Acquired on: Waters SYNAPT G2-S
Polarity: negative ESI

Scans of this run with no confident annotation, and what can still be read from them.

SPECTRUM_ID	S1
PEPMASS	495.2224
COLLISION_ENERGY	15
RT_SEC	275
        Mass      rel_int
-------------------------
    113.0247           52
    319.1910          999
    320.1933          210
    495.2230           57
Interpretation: Precursor loses C6H8O6 to 319.1910. C25H35O10-; most likely C25H36O10 as [M-H]-. No structure assigned.

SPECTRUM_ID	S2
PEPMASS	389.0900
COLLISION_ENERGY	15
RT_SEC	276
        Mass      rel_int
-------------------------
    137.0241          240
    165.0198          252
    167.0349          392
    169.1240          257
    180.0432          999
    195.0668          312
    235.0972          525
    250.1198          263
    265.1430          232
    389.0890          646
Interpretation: Fragments: 195.0668 C10H11O4-, 167.0349 C8H7O4-, 165.0198 C8H5O4-, 137.0241 C7H5O3-. Best ion formula, uncertain: C19H17O9-.

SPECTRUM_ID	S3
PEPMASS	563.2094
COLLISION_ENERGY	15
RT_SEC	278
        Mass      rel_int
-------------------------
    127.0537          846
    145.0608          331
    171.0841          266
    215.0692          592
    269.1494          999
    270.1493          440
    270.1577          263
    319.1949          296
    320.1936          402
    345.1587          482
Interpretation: Best ion formula, uncertain: C26H36NaO12-. Another ion of the same compound would help confirm this.

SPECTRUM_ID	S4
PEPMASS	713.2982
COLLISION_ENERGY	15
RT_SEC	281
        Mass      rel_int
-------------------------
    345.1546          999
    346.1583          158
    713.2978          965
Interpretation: Ranked ion formulas (unconfirmed): C29H49N2O18- (score 0.48, explains 100%). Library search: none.

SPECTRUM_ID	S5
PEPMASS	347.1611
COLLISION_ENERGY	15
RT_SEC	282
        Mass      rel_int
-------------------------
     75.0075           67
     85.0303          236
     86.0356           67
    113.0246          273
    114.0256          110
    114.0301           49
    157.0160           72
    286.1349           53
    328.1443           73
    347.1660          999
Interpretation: C16H25O8-; most likely C16H26O8 as [M-H]-. No structure assigned. What was isolated is the M+2 isotope of that ion.

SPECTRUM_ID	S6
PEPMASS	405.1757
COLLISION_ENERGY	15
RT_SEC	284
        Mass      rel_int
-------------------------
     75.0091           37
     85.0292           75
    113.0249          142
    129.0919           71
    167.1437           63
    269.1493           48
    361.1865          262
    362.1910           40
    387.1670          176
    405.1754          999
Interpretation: Precursor loses H2O to 387.1670, CO2 to 361.1865. Best ion formula, uncertain: C18H29O10-.

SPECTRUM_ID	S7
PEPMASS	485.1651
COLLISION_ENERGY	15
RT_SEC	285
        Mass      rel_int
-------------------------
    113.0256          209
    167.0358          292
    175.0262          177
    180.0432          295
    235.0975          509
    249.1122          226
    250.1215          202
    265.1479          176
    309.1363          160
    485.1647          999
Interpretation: Precursor loses C6H8O6 to 309.1363. C22H29O12-; most likely C22H30O12 as [M-H]-. No structure assigned.

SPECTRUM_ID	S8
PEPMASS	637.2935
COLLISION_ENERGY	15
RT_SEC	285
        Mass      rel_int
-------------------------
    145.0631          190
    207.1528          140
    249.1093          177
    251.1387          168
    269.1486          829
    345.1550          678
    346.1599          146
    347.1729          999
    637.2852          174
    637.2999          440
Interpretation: C29H46N2NaO12-; most likely C29H48N2O12 as [M+Na-2H]-. No structure assigned. Another ion of the same compound would help confirm this.

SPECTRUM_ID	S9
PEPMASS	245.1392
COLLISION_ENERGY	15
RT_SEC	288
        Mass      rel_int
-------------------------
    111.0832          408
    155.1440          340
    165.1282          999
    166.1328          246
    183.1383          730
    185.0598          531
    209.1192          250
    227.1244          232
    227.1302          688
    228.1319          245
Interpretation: Precursor loses H2O to 227.1302, 2 H2O to 209.1192. Composition C12H21O5-; not identified further.

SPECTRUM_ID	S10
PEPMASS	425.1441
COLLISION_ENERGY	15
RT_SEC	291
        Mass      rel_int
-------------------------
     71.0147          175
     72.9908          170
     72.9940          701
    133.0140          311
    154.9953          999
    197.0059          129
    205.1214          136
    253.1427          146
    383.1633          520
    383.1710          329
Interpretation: Best ion formula, uncertain: C20H25O10-. Another ion of the same compound would help confirm this. Some main peaks are unassigned, so the spectrum may be mixed.

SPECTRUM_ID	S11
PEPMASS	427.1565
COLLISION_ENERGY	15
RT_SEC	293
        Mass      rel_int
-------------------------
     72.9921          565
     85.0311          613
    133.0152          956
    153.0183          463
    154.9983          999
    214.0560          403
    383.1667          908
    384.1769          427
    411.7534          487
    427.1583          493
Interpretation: Precursor loses CO2 to 383.1667. Best ion formula, uncertain: C18H28NaO10-. Another ion of the same compound would help confirm this.

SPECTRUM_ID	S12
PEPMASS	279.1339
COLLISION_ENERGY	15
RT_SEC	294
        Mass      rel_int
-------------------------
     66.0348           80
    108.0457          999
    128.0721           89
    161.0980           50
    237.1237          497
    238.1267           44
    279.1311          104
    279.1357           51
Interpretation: Precursor loses C2H2O to 237.1237. Ranked ion formulas (unconfirmed): C14H19N2O4- (score 0.70, explains 73%). The first would be C14H20N2O4 as [M-H]-. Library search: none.

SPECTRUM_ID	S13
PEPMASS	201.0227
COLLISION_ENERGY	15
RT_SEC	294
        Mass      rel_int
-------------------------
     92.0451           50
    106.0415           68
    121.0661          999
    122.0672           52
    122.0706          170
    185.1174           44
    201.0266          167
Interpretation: Precursor loses SO3 to 121.0661. C8H9O4S-; most likely C8H10O4S as [M-H]-. No structure assigned. This scan alone may not settle the call.
Structure candidates for C8H10O4S [M-H]-, most likely first: 3-ethylphenyl sulfate, CCc1cccc(OS(=O)(=O)O)c1: 14%; 4-ethylphenyl hydrogen sulfate, CCc1ccc(OS(=O)(=O)O)cc1: 12%; none of these: 74%

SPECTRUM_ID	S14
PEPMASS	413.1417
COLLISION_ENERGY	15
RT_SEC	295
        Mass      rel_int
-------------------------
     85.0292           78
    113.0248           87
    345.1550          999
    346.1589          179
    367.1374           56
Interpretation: Best ion formula, uncertain: C17H26NaO10-. Another ion of the same compound would help confirm this.

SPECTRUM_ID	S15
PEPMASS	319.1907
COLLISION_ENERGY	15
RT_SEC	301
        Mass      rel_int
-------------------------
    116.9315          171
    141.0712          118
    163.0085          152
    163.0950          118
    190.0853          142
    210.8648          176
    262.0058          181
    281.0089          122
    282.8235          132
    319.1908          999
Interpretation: Composition C19H27O4-; not identified further. This scan alone may not settle the call. Some main peaks are unassigned, so the spectrum may be mixed.
